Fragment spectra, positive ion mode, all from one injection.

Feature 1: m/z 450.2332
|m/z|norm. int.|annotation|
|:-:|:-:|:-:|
|83.050|0.05|C5H7O+|
|111.044|0.13|C6H7O2+|
|155.070|1.00||
|156.074|0.10||
|173.081|0.22||
|217.107|0.17|C10H17O5+|
|389.180|0.09|C18H29O9+|
|433.207|0.70|C20H33O10+|
|434.210|0.20||
Result: [M+NH4]+ of C20H32O10, probably 1,4,7,14,17,20-hexaoxacyclohexacosane-8,13,21,26-tetrone, O=C1CCCCC(=O)OCCOCCOC(=O)CCCCC(=O)OCCOCCO1. Estimated probability 0.74. Observed at 5.0 min.
Structure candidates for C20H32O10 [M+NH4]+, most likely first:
- 1,4,7,14,17,20-hexaoxacyclohexacosane-8,13,21,26-tetrone, O=C1CCCCC(=O)OCCOCCOC(=O)CCCCC(=O)OCCOCCO1: 0.74
- none of these: 0.26

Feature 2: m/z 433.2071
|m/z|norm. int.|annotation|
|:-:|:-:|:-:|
|83.050|0.07|C5H7O+|
|111.044|0.16|C6H7O2+|
|127.075|0.04|C7H11O2+|
|155.070|1.00||
|156.074|0.10||
|173.081|0.22||
|217.107|0.15|C10H17O5+|
|389.180|0.08|C18H29O9+|
|433.207|0.35|C20H33O10+ (precursor)|
Result: [M+H]+ of C20H32O10; best candidate, uncertain: 1,4,7,14,17,20-hexaoxacyclohexacosane-8,13,21,26-tetrone, O=C1CCCCC(=O)OCCOCCOC(=O)CCCCC(=O)OCCOCCO1. Estimated probability 0.67. Observed at 5.1 min.
Structure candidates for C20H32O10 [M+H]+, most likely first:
- 1,4,7,14,17,20-hexaoxacyclohexacosane-8,13,21,26-tetrone, O=C1CCCCC(=O)OCCOCCOC(=O)CCCCC(=O)OCCOCCO1: 0.67
- none of these: 0.33

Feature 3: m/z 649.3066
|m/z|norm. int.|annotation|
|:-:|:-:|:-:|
|83.050|0.06|C5H7O+|
|111.044|0.17|C6H7O2+|
|127.075|0.04|C7H11O2+|
|155.070|1.00||
|156.074|0.09||
|173.081|0.23||
|217.107|0.28|C10H17O5+|
|649.306|0.12|C30H49O15+ (precursor)|
Result: Best ion formula, uncertain: C30H49O15+. Estimated probability 0.66. Observed at 5.1 min.
Structure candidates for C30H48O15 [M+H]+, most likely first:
- O=C1CCCCC(=O)OCCOCCOC(=O)CCCCC(=O)OCCOCCOC(=O)CCCCC(=O)OCCOCCO1 (in silico): 0.22
- none of these: 0.78

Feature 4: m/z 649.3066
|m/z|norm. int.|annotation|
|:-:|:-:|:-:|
|83.050|0.07|C5H7O+|
|111.044|0.16|C6H7O2+|
|127.075|0.04|C7H11O2+|
|129.055|0.04|C6H9O3+|
|155.070|1.00||
|156.074|0.09||
|173.081|0.25||
|217.107|0.29|C10H17O5+|
|389.180|0.04|C18H29O9+|
|649.306|0.14|C30H49O15+ (precursor)|
Result: Best ion formula, uncertain: C30H49O15+. Estimated probability 0.66. Observed at 5.3 min.
Structure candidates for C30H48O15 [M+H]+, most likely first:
- O=C1CCCCC(=O)OCCOCCOC(=O)CCCCC(=O)OCCOCCOC(=O)CCCCC(=O)OCCOCCO1 (in silico): 0.22
- none of these: 0.78

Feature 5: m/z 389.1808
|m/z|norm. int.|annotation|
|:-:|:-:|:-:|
|83.050|0.08|C5H7O+|
|111.044|0.16|C6H7O2+|
|127.075|0.04|C7H11O2+|
|129.055|0.05|C6H9O3+|
|149.023|0.44|C8H5O3+|
|155.070|1.00||
|156.074|0.09||
|167.034|0.05|C8H7O4+|
|173.081|0.32||
|217.107|0.17|C10H17O5+|
|261.133|0.04|C12H21O6+|
|345.154|0.05|C16H25O8+|
|389.180|0.38|C18H29O9+ (precursor)|
Result: Best ion formula, uncertain: C18H29O9+. May be an in-source fragment. Estimated probability 0.85. Observed at 5.3 min.

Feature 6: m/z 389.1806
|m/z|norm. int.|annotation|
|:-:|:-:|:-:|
|83.050|0.08|C5H7O+|
|111.044|0.16|C6H7O2+|
|113.060|0.05|C6H9O2+|
|127.075|0.06|C7H11O2+|
|129.055|0.06|C6H9O3+|
|149.023|0.44|C8H5O3+|
|155.070|1.00||
|156.074|0.10||
|167.034|0.04|C8H7O4+|
|173.081|0.31||
|217.107|0.17|C10H17O5+|
|345.154|0.05|C16H25O8+|
|389.180|0.35|C18H29O9+ (precursor)|
Result: [M+H]+ of C18H28O9; best candidate, uncertain: 1,4,7,14,17-pentaoxacyclotricosane-8,13,18,23-tetrone, O=C1CCCCC(=O)OCCOC(=O)CCCCC(=O)OCCOCCO1. Estimated probability 0.65. Observed at 5.1 min.
Structure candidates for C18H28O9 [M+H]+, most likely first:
- 1,4,7,14,17-pentaoxacyclotricosane-8,13,18,23-tetrone, O=C1CCCCC(=O)OCCOC(=O)CCCCC(=O)OCCOCCO1: 0.65
- none of these: 0.35

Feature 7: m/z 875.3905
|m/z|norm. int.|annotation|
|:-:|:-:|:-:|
|83.050|0.01|C5H7O+|
|89.061|0.01|C4H9O2+|
|111.046|0.05|C6H7O2+|
|127.077|0.01|C7H11O2+|
|129.055|0.01|C6H9O3+|
|155.072|0.17||
|156.075|0.01||
|173.083|0.04||
|187.099|0.01|C9H15O4+|
|200.239|0.01||
|217.110|0.03||
|344.131|0.01||
|372.314|0.01||
|399.169|0.01|C19H27O9+|
|425.187|0.02||
|428.155|0.02||
|473.200|0.06||
|499.227|0.03||
|500.231|0.01||
|558.215|0.01||
|615.264|0.05||
|641.292|0.04|C24H49O19+|
|642.290|0.01||
|689.299|0.08||
|690.316|0.04||
|715.331|0.04||
|716.325|0.01||
|875.395|1.00|C39H64NaO20+ (precursor)|
Result: Likely formula C39H64O20 ([M+Na]+, ion C39H64NaO20+). Another ion of the same compound would help confirm this. Estimated probability 0.72. Observed at 5.3 min.

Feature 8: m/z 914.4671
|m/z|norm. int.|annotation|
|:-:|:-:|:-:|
|83.050|0.07|C5H7O+|
|89.060|0.08|C4H9O2+|
|111.044|0.26|C6H7O2+|
|115.076|0.06|C6H11O2+|
|129.055|0.11|C6H9O3+|
|143.070|0.05|C7H11O3+|
|155.070|1.00||
|156.074|0.08||
|161.081|0.07|C7H13O4+|
|173.081|0.39||
|187.096|0.21|C9H15O4+|
|217.107|0.31|C10H17O5+|
|249.133|0.04|C11H21O6+|
|261.133|0.09|C12H21O6+|
|389.180|0.06|C18H29O9+|
|403.196|0.07|C19H31O9+|
|433.206|0.16|C20H33O10+|
|649.307|0.07|C30H49O15+|
Result: Best ion formula, uncertain: C41H72NO21+. A better scan would help confirm this. Estimated probability 0.62. Observed at 5.3 min.

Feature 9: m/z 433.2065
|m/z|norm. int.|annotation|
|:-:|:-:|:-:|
|83.050|0.07|C5H7O+|
|111.044|0.16|C6H7O2+|
|127.075|0.05|C7H11O2+|
|155.070|1.00||
|156.074|0.10||
|173.081|0.22||
|217.107|0.17|C10H17O5+|
|389.180|0.08|C18H29O9+|
|433.207|0.34|C20H33O10+ (precursor)|
Result: [M+H]+ of C20H32O10; best candidate, uncertain: 1,4,7,14,17,20-hexaoxacyclohexacosane-8,13,21,26-tetrone, O=C1CCCCC(=O)OCCOCCOC(=O)CCCCC(=O)OCCOCCO1. Class: Carboxylic acids and derivatives. Estimated probability 0.67. Observed at 5.0 min.
Structure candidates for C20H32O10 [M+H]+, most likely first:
- 1,4,7,14,17,20-hexaoxacyclohexacosane-8,13,21,26-tetrone, O=C1CCCCC(=O)OCCOCCOC(=O)CCCCC(=O)OCCOCCO1: 0.67
- none of these: 0.33

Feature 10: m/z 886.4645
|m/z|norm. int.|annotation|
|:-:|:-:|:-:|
|83.050|0.06|C5H7O+|
|89.060|0.12|C4H9O2+|
|111.044|0.18|C6H7O2+|
|127.075|0.05|C7H11O2+|
|133.086|0.06|C6H13O3+|
|137.060|0.06|C8H9O2+|
|155.070|1.00||
|156.074|0.08||
|173.081|0.35||
|199.096|0.05|C10H15O4+|
|217.107|0.27|C10H17O5+|
|261.133|0.09|C12H21O6+|
|389.180|0.05|C18H29O9+|
|433.206|0.07|C20H33O10+|
|869.436|0.05|C40H69O20+|
Result: Best ion formula, uncertain: C40H72NO20+. Estimated probability 0.84. Observed at 5.0 min.

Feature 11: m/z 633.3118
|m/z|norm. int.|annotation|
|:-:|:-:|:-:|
|83.050|0.09|C5H7O+|
|101.060|0.07|C5H9O2+|
|111.044|0.33|C6H7O2+|
|127.075|0.05|C7H11O2+|
|129.055|0.10|C6H9O3+|
|155.070|1.00||
|156.074|0.09||
|173.081|0.63||
|174.084|0.06||
|183.102|0.04|C10H15O3+|
|217.107|0.35|C10H17O5+|
|227.128|0.07|C12H19O4+|
|245.138|0.05|C12H21O5+|
|345.154|0.05|C16H25O8+|
|389.180|0.10|C18H29O9+|
|433.207|0.04|C20H33O10+|
|633.311|0.14|C30H49O14+ (precursor)|
Result: Best ion formula, uncertain: C30H49O14+. Estimated probability 0.69. Observed at 5.3 min.

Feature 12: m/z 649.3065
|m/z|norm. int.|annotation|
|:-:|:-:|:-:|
|83.050|0.07|C5H7O+|
|111.044|0.17|C6H7O2+|
|127.075|0.05|C7H11O2+|
|155.070|1.00||
|156.074|0.09||
|173.081|0.23||
|217.107|0.26|C10H17O5+|
|649.306|0.14|C30H49O15+ (precursor)|
Result: Best ion formula, uncertain: C30H49O15+. Estimated probability 0.66. Observed at 5.0 min.
Structure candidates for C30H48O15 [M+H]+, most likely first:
- O=C1CCCCC(=O)OCCOCCOC(=O)CCCCC(=O)OCCOCCOC(=O)CCCCC(=O)OCCOCCO1 (in silico): 0.22
- none of these: 0.78

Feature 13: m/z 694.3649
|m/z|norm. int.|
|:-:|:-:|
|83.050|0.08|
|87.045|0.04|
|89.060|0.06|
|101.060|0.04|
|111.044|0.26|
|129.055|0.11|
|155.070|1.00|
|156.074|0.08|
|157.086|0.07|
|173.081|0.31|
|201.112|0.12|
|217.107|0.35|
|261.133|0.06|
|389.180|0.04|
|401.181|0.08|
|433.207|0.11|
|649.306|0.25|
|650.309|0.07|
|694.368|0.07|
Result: Mass differences fit C2H7N to 649.306. Small ions: 89.060 C4H9O2+. Ranked ion formulas (unconfirmed): C32H56NO15+, score 0.23. Observed at 5.1 min.

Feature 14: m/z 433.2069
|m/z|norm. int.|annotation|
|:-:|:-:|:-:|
|83.050|0.07|C5H7O+|
|111.044|0.16|C6H7O2+|
|127.075|0.05|C7H11O2+|
|155.070|1.00||
|156.074|0.10||
|173.081|0.21||
|217.107|0.15|C10H17O5+|
|389.180|0.08|C18H29O9+|
|433.207|0.31|C20H33O10+ (precursor)|
Result: [M+H]+ of C20H32O10; best candidate, uncertain: 1,4,7,14,17,20-hexaoxacyclohexacosane-8,13,21,26-tetrone, O=C1CCCCC(=O)OCCOCCOC(=O)CCCCC(=O)OCCOCCO1. Estimated probability 0.67. Observed at 5.2 min.
Structure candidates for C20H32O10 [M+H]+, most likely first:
- 1,4,7,14,17,20-hexaoxacyclohexacosane-8,13,21,26-tetrone, O=C1CCCCC(=O)OCCOCCOC(=O)CCCCC(=O)OCCOCCO1: 0.67
- none of these: 0.33

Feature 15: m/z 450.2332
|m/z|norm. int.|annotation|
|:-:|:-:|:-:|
|83.050|0.06|C5H7O+|
|111.044|0.14|C6H7O2+|
|129.055|0.05|C6H9O3+|
|155.070|1.00||
|156.074|0.11||
|173.081|0.23||
|217.107|0.18|C10H17O5+|
|389.180|0.10|C18H29O9+|
|433.207|0.78|C20H33O10+|
|434.210|0.20||
Result: [M+NH4]+ of C20H32O10, probably 1,4,7,14,17,20-hexaoxacyclohexacosane-8,13,21,26-tetrone, O=C1CCCCC(=O)OCCOCCOC(=O)CCCCC(=O)OCCOCCO1. Class: Carboxylic acids and derivatives. Estimated probability 0.74. Observed at 5.3 min.
Structure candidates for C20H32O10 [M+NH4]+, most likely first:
- 1,4,7,14,17,20-hexaoxacyclohexacosane-8,13,21,26-tetrone, O=C1CCCCC(=O)OCCOCCOC(=O)CCCCC(=O)OCCOCCO1: 0.74
- none of these: 0.26

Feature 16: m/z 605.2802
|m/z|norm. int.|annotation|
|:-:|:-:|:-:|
|83.050|0.08|C5H7O+|
|89.060|0.08|C4H9O2+|
|100.052|0.11||
|111.044|0.22|C6H7O2+|
|127.076|0.05|C7H11O2+|
|129.055|0.04|C6H9O3+|
|133.086|0.04|C6H13O3+|
|155.070|1.00||
|156.074|0.08||
|173.081|0.40||
|174.084|0.04||
|208.102|0.19||
|217.107|0.39|C10H17O5+|
|218.110|0.05||
|316.151|0.07||
|389.181|0.06|C18H29O9+|
|605.280|0.12|C28H45O14+ (precursor)|
Result: Likely formula C28H44O14 ([M+H]+, ion C28H45O14+). Estimated probability 0.70. Observed at 5.0 min.

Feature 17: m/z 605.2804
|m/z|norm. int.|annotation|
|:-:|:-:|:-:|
|83.050|0.08|C5H7O+|
|111.044|0.19|C6H7O2+|
|123.092|0.06||
|127.076|0.05|C7H11O2+|
|129.055|0.06|C6H9O3+|
|149.071|0.07||
|155.070|1.00||
|156.074|0.10||
|173.081|0.43||
|174.084|0.04||
|199.096|0.04|C10H15O4+|
|217.107|0.40|C10H17O5+|
|218.111|0.05||
|389.180|0.05|C18H29O9+|
|605.280|0.12|C28H45O14+ (precursor)|
Result: Likely formula C28H44O14 ([M+H]+, ion C28H45O14+). Estimated probability 0.71. Observed at 5.1 min.

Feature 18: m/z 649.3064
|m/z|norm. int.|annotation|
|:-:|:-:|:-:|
|83.050|0.07|C5H7O+|
|111.044|0.17|C6H7O2+|
|127.075|0.05|C7H11O2+|
|155.070|1.00||
|156.074|0.09||
|173.081|0.24||
|217.107|0.30|C10H17O5+|
|605.280|0.04|C28H45O14+|
|649.306|0.15|C30H49O15+ (precursor)|
Result: Best ion formula, uncertain: C30H49O15+. Estimated probability 0.66. Observed at 5.2 min.
Structure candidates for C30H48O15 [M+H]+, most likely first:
- O=C1CCCCC(=O)OCCOCCOC(=O)CCCCC(=O)OCCOCCOC(=O)CCCCC(=O)OCCOCCO1 (in silico): 0.22
- none of these: 0.78

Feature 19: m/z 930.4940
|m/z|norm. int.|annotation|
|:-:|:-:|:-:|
|83.050|0.06|C5H7O+|
|89.060|0.14|C4H9O2+|
|111.044|0.18|C6H7O2+|
|127.075|0.05|C7H11O2+|
|129.055|0.04|C6H9O3+|
|133.086|0.07|C6H13O3+|
|137.060|0.07|C8H9O2+|
|155.070|1.00||
|156.074|0.09||
|173.081|0.35||
|199.096|0.05|C10H15O4+|
|217.107|0.27|C10H17O5+|
|261.133|0.09|C12H21O6+|
|389.180|0.05|C18H29O9+|
|433.207|0.06|C20H33O10+|
Result: Best ion formula, uncertain: C42H76NO21+. Estimated probability 0.58. Observed at 5.0 min.

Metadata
Sample origin: Homo sapiens
Mass spectrometer: Q Exactive
Preparation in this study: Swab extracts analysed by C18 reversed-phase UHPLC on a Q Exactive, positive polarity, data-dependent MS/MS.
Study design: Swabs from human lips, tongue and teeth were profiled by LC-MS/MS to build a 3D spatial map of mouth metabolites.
Material: mouth swab
Method: C18 RP-UHPLC, Q Exactive, positive mode
Dataset: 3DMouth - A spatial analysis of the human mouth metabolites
